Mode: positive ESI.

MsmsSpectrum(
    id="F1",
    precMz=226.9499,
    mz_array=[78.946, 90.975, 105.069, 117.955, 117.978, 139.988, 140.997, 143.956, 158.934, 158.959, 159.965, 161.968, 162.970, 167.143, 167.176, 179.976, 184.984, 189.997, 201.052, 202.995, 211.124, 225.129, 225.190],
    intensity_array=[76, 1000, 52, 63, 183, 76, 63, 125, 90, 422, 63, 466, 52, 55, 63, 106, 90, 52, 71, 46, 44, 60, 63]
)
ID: Likely inorganic or metal-containing ion. Confidence 0.80. Retention 841 s.

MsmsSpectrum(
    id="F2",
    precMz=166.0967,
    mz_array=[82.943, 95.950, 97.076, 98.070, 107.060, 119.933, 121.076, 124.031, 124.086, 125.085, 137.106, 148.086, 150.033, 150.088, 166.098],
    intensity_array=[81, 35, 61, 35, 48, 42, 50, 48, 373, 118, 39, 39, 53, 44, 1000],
    ion=["", "", "C5H9N2+ (loss of C3H3NO)", "C4H8N3+ (loss of C4H4O)", "C6H7N2+ (loss of C2H5NO)", "", "C7H9N2+ (loss of CH3NO)", "", "C6H10N3+ (loss of C2H2O)", "", "", "C8H10N3+ (loss of H2O)", "", "", "C8H12N3O+ (precursor)"]
)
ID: Likely formula C8H11N3O ([M+H]+, ion C8H12N3O+). A better scan would help confirm this. Confidence 0.82. Retention 840 s.

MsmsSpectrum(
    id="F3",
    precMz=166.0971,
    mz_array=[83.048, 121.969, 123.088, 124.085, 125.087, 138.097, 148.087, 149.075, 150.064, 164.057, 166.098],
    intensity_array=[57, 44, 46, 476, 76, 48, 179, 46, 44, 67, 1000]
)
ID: Precursor loses C2H2O to 124.085. Formula candidates: C8H12N3O+ (score 0.92, explains 53%). The first would be C8H11N3O as [M+H]+. If C8H12N3O+: fragments: 150.064 C7H8N3O+, 148.087 C8H10N3+, 124.085 C6H10N3+, 83.048 C5H7O+. Retention 801 s.

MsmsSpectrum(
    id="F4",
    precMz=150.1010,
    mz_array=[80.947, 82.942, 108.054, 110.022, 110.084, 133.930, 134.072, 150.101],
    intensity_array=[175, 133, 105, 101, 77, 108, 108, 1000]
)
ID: Tentative composition C8H12N3+. A better scan would help confirm this. Retention 840 s.

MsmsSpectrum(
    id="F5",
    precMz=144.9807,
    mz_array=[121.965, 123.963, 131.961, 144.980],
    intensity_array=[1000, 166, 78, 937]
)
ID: Likely inorganic or metal-containing ion. A better scan would help confirm this. Confidence 0.75. Retention 846 s.

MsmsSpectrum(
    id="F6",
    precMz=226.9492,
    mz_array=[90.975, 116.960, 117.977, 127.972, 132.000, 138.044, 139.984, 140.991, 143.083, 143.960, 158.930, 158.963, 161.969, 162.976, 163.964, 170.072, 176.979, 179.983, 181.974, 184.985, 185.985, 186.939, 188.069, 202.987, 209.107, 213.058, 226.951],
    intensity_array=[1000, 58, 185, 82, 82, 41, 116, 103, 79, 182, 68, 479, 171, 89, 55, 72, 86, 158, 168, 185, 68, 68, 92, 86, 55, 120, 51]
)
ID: Likely inorganic or metal-containing ion. A better scan would help confirm this. Confidence 0.78. Retention 838 s.

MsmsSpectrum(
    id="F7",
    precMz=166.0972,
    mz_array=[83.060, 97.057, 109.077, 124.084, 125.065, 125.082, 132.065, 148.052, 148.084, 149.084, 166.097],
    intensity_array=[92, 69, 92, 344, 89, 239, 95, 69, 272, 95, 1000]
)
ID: Likely formula C8H11N3O ([M+H]+, ion C8H12N3O+). Retention 833 s.

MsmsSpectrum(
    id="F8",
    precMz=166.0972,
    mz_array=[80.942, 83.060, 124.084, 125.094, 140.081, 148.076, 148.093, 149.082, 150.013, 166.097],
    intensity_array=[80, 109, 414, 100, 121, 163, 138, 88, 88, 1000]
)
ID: Tentative composition C8H12N3O+. A better scan would help confirm this. Retention 834 s.

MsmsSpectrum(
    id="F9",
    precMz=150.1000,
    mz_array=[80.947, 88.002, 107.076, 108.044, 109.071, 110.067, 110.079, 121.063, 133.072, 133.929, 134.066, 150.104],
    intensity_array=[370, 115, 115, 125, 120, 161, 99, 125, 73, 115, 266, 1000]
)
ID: Precursor loses NH3 to 133.072. Retention 812 s.

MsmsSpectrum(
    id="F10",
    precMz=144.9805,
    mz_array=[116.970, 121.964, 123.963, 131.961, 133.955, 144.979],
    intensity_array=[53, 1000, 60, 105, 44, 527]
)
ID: Likely inorganic or metal-containing ion. Confidence 0.80. Retention 812 s.

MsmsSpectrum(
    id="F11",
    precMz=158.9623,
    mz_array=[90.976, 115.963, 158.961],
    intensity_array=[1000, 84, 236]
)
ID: Probably not a sample metabolite as such: salt cluster ion, C2H2O4Na3+. A better scan would help confirm this. Confidence 0.94. Retention 846 s.

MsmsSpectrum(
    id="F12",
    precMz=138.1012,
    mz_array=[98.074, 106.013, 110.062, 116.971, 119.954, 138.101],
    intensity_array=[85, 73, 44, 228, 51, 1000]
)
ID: Ion formula C7H12N3+; adduct and structure open. A better scan would help confirm this. Retention 799 s.

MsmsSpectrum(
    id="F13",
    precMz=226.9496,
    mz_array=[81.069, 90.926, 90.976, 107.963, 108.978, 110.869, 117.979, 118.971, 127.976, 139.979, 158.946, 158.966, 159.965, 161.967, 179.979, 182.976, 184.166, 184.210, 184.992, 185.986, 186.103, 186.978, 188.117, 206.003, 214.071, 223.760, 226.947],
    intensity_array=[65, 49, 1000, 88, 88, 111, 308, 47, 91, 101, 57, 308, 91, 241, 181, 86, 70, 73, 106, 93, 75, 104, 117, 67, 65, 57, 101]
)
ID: Likely inorganic or metal-containing ion. A better scan would help confirm this. Confidence 0.78. Retention 840 s.

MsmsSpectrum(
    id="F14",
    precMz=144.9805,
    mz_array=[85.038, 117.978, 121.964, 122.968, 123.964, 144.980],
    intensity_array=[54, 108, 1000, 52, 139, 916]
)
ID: Likely inorganic or metal-containing ion. Confidence 0.80. Retention 811 s.

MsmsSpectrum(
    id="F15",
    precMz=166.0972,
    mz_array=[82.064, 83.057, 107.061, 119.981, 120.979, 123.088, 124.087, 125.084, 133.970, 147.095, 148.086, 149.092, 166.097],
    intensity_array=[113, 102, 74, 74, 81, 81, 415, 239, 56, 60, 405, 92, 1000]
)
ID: Likely formula C8H11N3O ([M+H]+, ion C8H12N3O+). Retention 836 s.

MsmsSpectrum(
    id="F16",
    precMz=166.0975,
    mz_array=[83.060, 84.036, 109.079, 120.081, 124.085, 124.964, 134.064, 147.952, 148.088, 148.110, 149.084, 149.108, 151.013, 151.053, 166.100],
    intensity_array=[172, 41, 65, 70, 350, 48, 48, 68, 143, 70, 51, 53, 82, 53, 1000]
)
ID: Precursor loses C2H2O to 124.085. Fragments with one fitting formula: 120.081 C8H10N+, 83.060 C4H7N2+. Retention 841 s.

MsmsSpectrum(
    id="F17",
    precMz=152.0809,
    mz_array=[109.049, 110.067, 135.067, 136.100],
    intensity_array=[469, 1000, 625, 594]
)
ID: Tentative composition C7H10N3O+. A better scan would help confirm this. Retention 818 s.

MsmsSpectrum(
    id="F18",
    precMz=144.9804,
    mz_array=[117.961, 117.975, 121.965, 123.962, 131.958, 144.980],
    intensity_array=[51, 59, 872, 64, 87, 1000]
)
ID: Likely inorganic or metal-containing ion. Confidence 0.80. Retention 843 s.

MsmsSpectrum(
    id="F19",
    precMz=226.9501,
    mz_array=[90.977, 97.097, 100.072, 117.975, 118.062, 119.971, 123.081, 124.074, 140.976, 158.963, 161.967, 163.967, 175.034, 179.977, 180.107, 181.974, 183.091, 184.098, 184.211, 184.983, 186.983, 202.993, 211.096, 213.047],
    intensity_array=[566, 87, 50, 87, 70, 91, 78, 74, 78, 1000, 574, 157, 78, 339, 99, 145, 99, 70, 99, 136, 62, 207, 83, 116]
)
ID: Likely inorganic or metal-containing ion. A better scan would help confirm this. Confidence 0.77. Retention 826 s.

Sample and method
Species: Citrus sinensis
Mass spectrometer: maXis 4G
Preparation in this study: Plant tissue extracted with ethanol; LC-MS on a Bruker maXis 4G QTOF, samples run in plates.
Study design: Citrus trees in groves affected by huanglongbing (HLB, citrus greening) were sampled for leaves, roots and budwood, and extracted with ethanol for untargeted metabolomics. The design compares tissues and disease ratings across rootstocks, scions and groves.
This injection: genotype: rootstock: Cleopatra Mandarin; strain: Temple; hlb disease rating: 3; material: Leaf
Title: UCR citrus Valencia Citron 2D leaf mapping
